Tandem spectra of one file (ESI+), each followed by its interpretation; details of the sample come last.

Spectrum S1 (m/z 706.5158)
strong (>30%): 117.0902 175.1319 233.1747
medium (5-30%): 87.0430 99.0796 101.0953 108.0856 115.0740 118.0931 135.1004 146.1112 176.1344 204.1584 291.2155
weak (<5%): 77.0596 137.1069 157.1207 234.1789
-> Low-mass fragments fit 135.1004 C6H15O3+, 87.0430 C4H7O2+. It comes off at 5.7 min.

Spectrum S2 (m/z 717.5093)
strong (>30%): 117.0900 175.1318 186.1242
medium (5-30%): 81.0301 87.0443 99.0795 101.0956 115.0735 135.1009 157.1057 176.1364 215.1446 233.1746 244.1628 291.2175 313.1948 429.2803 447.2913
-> Low-mass fragments fit 135.1009 C6H15O3+, 87.0443 C4H7O2+. It comes off at 5.7 min.

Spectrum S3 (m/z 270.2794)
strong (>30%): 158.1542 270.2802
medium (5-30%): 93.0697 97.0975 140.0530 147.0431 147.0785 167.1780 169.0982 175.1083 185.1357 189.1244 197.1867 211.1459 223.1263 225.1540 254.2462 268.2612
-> Tentative composition C17H36NO+. It comes off at 5.8 min.

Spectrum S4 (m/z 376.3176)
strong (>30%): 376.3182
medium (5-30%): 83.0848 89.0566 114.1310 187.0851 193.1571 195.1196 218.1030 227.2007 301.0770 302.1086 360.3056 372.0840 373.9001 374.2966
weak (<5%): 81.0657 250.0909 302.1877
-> Tentative composition C22H43NNaO2+. This ion alone may not settle the call. It comes off at 5.8 min.

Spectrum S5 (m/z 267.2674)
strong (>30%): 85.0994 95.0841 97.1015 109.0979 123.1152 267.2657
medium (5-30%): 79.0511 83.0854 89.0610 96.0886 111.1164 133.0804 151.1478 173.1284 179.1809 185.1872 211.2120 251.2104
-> Low-mass fragments fit 151.1478 C11H19+, 111.1164 C8H15+, 97.1015 C7H13+, 83.0854 C6H11+. It comes off at 5.9 min.

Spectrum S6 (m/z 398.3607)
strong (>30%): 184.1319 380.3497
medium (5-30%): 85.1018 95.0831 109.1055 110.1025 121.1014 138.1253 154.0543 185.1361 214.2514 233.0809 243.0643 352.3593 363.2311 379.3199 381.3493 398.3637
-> Ion formula C24H48NO3+; adduct and structure open. This scan alone may not settle the call. It comes off at 5.9 min.
Annotated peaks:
  398.3637 C24H48NO3+ (precursor)
  380.3497 C24H46NO2+ (H2O lost)
  352.3593 C23H46NO+ (CH2O2 lost)
  214.2514 C14H32N+ (C10H16O3 lost)
  184.1319 C10H18NO2+
  121.1014 C9H13+
  85.1018 C6H13+

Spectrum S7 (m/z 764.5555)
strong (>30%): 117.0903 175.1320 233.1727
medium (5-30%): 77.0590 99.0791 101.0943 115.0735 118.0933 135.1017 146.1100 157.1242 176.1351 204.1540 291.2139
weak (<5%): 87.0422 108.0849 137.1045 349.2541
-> Low-mass fragments fit 135.1017 C6H15O3+, 77.0590 C3H9O2+. It comes off at 6.0 min.

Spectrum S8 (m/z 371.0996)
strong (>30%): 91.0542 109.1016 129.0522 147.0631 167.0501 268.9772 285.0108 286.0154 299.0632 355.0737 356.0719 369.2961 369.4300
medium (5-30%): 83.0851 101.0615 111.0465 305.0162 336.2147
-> Low-mass fragments fit 109.1016 C8H13+, 91.0542 C7H7+, 83.0851 C6H11+. Often a marker: 91.0542 (benzyl or tropylium); isomers are possible. It comes off at 6.1 min.

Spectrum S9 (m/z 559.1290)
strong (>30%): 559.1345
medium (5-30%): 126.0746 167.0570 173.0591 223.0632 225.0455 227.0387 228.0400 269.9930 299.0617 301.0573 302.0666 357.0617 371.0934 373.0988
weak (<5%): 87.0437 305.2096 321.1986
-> Low-mass fragments fit 87.0437 C4H7O2+. It comes off at 6.1 min.

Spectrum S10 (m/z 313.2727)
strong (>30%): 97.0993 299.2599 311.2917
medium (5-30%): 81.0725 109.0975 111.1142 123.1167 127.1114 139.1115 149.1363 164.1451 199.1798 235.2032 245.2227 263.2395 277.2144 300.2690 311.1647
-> Tentative composition C19H37O3+. It comes off at 6.2 min.

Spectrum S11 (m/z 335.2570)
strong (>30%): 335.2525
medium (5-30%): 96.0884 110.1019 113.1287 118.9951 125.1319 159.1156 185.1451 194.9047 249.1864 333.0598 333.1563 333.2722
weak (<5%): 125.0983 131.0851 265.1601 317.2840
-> Low-mass fragments fit 131.0851 C10H11+, 125.1319 C9H17+. It comes off at 6.2 min.

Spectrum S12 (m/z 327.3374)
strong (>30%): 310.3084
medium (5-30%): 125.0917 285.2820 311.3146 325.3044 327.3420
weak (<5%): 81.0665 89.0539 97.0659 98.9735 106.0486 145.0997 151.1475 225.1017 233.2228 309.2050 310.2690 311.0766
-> Likely formula C20H42N2O ([M+H]+, ion C20H43N2O+). It comes off at 6.3 min.
Annotated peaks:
  310.3084 C20H40NO+ (NH3 lost)
Ranked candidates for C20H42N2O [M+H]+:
  0.17 N-(2-aminoethyl)octadecanamide, CCCCCCCCCCCCCCCCCC(=O)NCCN
  0.83 other

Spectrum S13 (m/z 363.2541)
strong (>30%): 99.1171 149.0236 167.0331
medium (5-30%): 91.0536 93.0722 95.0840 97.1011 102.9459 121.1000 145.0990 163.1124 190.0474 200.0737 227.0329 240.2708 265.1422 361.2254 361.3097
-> Likely formula C22H34O4 ([M+H]+, ion C22H35O4+). Class: Benzene and substituted derivatives. It comes off at 6.7 min.
Annotated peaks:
  265.1422 C15H21O4+ (C7H14 lost)
  167.0331 C8H7O4+ (C14H28 lost)
  163.1124 C11H15O+
  149.0236 C8H5O3+
  121.1000 C9H13+
  99.1171 C7H15+
  97.1011 C7H13+
  91.0536 C7H7+
Ranked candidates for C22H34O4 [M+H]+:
  0.10 Diheptyl phthalate, CCCCCCCOC(=O)c1ccccc1C(=O)OCCCCCCC
  0.09 Diisoheptyl phthalate, CC(C)CCCCOC(=O)c1ccccc1C(=O)OCCCCC(C)C
  0.81 other

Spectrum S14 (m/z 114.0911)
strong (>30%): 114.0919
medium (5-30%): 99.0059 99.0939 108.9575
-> Ion formula C6H12NO+; adduct and structure open. It comes off at 7.0 min.

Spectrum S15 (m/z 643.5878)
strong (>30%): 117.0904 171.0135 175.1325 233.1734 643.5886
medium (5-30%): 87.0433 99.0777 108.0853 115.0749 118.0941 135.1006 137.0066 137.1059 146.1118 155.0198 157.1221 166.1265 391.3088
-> Low-mass fragments fit 135.1006 C6H15O3+, 87.0433 C4H7O2+. It comes off at 7.2 min.

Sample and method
MS platform: maXis
Study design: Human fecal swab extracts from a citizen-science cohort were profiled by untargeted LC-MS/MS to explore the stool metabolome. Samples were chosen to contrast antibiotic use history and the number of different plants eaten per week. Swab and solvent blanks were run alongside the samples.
Sample: run type: blank
Title: AMG 500 09202016
